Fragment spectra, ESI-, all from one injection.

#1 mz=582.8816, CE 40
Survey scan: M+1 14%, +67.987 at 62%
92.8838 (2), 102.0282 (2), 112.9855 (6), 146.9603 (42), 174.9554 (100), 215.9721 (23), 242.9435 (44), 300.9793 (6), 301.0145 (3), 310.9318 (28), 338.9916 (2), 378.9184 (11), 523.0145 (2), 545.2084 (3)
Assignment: Likely inorganic or metal-containing ion. tR 6.9 min.

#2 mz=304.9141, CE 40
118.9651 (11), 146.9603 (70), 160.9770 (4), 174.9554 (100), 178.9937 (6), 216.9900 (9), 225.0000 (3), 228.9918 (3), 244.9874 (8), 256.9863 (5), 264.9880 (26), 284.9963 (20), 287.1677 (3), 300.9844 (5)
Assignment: Likely inorganic or metal-containing ion. The spectrum may be mixed. tR 6.9 min.

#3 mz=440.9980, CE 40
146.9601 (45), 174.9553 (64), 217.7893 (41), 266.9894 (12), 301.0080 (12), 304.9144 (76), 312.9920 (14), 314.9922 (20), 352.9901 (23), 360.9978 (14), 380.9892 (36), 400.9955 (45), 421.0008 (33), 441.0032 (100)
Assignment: Likely inorganic or metal-containing ion. This scan alone may not settle the call. The spectrum may be mixed. tR 6.9 min.

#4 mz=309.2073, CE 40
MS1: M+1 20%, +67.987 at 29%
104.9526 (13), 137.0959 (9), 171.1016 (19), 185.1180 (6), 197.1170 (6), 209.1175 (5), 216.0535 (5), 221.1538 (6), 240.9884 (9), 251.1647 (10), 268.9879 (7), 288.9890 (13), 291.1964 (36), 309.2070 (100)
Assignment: C18H29O4-; most likely C18H30O4 as [M-H]-. No structure assigned. tR 6.9 min.

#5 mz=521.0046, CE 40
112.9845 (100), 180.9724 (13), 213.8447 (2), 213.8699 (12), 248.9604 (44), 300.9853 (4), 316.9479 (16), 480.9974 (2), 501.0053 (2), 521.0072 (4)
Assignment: Likely inorganic or metal-containing ion. The spectrum may be mixed. tR 6.9 min.

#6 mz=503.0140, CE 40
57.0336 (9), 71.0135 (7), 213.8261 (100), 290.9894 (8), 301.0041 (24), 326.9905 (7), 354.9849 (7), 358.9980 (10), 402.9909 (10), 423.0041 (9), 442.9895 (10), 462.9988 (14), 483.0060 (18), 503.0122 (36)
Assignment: Not annotated. The spectrum may be mixed. tR 6.9 min.

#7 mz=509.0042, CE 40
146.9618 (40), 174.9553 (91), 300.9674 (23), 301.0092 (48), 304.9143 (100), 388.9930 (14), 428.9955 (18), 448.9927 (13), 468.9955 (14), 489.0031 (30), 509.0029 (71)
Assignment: Likely inorganic or metal-containing ion. The spectrum may be mixed. tR 6.9 min.

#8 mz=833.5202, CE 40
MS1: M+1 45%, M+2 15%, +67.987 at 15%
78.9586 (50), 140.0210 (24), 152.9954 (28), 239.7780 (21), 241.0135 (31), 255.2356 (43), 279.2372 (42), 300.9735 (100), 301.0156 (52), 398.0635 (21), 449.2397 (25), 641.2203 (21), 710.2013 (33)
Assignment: Likely the lipid PI 34:2 (C43H79O13P, [M-H]-). tR 6.9 min.
Fragment ions: 78.9586 O3P-; 152.9954 C3H6O5P-; 300.9735 C10H6O9P-; 301.0156 C4H14O13P-

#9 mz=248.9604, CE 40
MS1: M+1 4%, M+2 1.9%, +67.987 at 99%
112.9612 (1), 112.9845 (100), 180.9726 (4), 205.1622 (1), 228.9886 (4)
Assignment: Probably not a sample metabolite as such: salt cluster ion, C4O4F6Na-. tR 6.9 min.

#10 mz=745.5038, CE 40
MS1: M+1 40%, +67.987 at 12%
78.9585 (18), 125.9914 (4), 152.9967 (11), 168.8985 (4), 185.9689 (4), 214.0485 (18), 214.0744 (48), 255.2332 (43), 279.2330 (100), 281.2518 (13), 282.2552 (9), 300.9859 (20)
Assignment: The ion is C40H74O10P-. This scan alone may not settle the call. tR 6.9 min.

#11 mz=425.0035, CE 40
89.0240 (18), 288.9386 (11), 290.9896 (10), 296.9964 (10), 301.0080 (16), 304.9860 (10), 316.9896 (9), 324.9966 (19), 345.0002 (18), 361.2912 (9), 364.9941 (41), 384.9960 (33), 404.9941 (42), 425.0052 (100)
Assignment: Losses from the precursor: HF to 404.9941. The spectrum may be mixed. tR 6.9 min.

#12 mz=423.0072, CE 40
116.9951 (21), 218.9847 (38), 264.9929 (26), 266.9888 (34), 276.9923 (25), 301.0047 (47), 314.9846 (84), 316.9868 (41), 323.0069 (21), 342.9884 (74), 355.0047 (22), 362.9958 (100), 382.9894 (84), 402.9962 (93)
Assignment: Likely inorganic or metal-containing ion. This scan alone may not settle the call. The spectrum may be mixed. tR 6.9 min.

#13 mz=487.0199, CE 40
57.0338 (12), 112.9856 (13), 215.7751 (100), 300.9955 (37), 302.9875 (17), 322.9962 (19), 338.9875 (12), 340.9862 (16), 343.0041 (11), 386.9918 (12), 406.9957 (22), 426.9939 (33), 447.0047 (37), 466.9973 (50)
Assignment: No annotation. The spectrum may be mixed. tR 6.9 min.

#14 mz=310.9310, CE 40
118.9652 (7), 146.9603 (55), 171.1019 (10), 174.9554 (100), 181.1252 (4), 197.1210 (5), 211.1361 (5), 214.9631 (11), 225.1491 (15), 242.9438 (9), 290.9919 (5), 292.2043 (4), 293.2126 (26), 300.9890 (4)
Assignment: Likely inorganic or metal-containing ion. This scan alone may not settle the call. The spectrum may be mixed. tR 6.9 min.

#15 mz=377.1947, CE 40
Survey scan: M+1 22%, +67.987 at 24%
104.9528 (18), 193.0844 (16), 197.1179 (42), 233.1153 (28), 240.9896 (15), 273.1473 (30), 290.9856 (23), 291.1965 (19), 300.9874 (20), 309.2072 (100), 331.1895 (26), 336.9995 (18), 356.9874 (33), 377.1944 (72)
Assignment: The ion is C19H30NaO6-. This ion alone may not settle the call. tR 6.9 min.

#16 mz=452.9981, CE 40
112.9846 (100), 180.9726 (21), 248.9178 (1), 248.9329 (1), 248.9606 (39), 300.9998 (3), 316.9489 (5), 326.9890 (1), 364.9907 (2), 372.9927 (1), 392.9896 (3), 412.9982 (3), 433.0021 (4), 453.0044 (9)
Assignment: Likely inorganic or metal-containing ion. The spectrum may be mixed. tR 6.9 min.

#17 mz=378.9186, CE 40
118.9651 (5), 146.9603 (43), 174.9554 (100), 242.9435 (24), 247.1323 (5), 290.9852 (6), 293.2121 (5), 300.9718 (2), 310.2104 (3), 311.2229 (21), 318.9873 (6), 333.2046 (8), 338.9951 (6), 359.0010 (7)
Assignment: Likely inorganic or metal-containing ion. The spectrum may be mixed. tR 6.9 min.

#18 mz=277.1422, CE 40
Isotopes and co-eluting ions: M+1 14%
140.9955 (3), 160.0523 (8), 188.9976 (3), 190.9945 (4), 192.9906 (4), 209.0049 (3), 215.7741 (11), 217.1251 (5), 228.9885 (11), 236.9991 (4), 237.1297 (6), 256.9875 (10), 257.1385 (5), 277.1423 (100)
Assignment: Tentative composition C16H21O4-. tR 6.9 min.

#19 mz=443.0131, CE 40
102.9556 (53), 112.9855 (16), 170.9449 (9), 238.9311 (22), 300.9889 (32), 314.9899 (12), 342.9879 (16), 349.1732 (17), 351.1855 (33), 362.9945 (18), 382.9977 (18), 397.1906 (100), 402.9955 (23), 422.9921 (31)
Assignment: Likely inorganic or metal-containing ion. This scan alone may not settle the call. The spectrum may be mixed. tR 6.9 min.

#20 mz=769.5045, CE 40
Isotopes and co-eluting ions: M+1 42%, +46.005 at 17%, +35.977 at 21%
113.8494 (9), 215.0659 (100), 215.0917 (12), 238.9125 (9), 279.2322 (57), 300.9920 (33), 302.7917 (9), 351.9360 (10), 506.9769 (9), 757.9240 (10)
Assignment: Tentative composition C42H74O10P-. This scan alone may not settle the call. Much of the strong signal is not assigned to this ion. tR 6.9 min.

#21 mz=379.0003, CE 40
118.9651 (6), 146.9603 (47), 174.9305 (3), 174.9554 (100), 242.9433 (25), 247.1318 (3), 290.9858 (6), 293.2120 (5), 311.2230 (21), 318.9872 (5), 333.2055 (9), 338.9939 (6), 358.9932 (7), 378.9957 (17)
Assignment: Likely inorganic or metal-containing ion. The spectrum may be mixed. tR 6.9 min.

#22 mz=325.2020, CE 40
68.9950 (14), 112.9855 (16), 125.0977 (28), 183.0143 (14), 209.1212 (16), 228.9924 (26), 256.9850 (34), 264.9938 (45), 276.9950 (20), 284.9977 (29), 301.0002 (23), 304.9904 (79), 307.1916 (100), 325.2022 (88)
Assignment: Tentative composition C18H29O5-. This ion alone may not settle the call. The spectrum may be mixed. tR 6.9 min.

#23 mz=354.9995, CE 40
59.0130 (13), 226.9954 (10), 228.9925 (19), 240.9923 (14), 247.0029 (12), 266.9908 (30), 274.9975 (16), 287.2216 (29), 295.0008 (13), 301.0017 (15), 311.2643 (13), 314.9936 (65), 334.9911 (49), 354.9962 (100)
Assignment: Losses from the precursor: HF to 334.9911. The spectrum may be mixed. tR 6.9 min.

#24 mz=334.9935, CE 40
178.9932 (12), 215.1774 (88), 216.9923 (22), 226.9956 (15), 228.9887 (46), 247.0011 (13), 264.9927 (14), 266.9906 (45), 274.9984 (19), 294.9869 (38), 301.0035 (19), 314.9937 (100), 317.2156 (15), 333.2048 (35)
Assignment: No annotation. The spectrum may be mixed. tR 6.9 min.

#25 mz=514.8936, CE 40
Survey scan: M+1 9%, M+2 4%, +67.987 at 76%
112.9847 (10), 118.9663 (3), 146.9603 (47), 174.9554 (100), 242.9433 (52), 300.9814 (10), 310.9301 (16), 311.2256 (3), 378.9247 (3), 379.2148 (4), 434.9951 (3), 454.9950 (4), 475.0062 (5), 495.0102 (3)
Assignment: Likely inorganic or metal-containing ion. This scan alone may not settle the call. tR 6.9 min.

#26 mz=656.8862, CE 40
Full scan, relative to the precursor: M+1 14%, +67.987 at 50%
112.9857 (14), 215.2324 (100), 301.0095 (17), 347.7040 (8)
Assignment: Likely inorganic or metal-containing ion. This scan alone may not settle the call. tR 6.9 min.

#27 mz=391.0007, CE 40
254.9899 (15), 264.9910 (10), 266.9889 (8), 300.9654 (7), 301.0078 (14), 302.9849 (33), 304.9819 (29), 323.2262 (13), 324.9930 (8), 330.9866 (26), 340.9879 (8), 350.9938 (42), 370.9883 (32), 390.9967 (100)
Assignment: Likely metal adduct ion. The spectrum may be mixed. tR 6.9 min.

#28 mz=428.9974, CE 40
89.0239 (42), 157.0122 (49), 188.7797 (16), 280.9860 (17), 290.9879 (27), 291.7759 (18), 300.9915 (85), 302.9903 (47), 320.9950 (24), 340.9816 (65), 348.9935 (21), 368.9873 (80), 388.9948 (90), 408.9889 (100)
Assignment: Losses from the precursor: HF to 408.9889. The spectrum may be mixed. tR 6.9 min.

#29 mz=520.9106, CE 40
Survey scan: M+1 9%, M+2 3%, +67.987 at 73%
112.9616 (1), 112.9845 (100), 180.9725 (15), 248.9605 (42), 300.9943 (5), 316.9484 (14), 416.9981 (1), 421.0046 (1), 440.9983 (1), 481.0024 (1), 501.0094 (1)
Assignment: Likely inorganic or metal-containing ion. tR 7.0 min.

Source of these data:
Source: Triticum aestivum
Instrument: Thermo Q Exactive HF-X Orbitrap
Strain: Zhoumai 22
Method: negative polarity, C18
Material: grain
Extract: 80% methanol
Sample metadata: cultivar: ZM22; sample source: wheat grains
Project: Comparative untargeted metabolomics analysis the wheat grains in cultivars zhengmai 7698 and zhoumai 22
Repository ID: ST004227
